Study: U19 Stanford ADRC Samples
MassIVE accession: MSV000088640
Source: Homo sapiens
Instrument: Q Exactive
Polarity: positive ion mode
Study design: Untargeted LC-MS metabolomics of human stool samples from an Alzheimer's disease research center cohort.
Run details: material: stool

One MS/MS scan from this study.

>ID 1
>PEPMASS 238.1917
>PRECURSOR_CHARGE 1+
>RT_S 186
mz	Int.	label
73.0287	11
81.0700	12	C6H9+ (C7H15N3O lost)
86.0966	12	C5H12N+ (C8H12N2O lost)
89.0599	32
95.0605	100	C5H7N2+ (C8H17NO lost)
99.0442	13
105.0338	10	C7H5O+ (C6H19N3 lost)
107.0857	11	C8H11+ (C5H13N3O lost)
109.0650	22	C7H9O+ (C6H15N3 lost)
111.0806	12	C7H11O+ (C6H13N3 lost)
112.0871	88	C5H10N3+ (C8H14O lost)
119.0858	14	C9H11+ (C4H13N3O lost)
123.0807	16	C8H11O+ (C5H13N3 lost)
133.1015	12	C10H13+ (C3H11N3O lost)
134.0966	11	C9H12N+ (C4H12N2O lost)
161.0961	10
179.1070	11
192.1020	18
220.1813	10	C13H22N3+ (H2O lost)
221.0443	24
221.1174	11
238.1916	80	precursor
ID: [M+H]+ of C13H23N3O; a weak lead is histamine-C8:0, CCCCCCCC(=O)NCCc1ncc[nH]1 or something close to it. (p = 0.51)
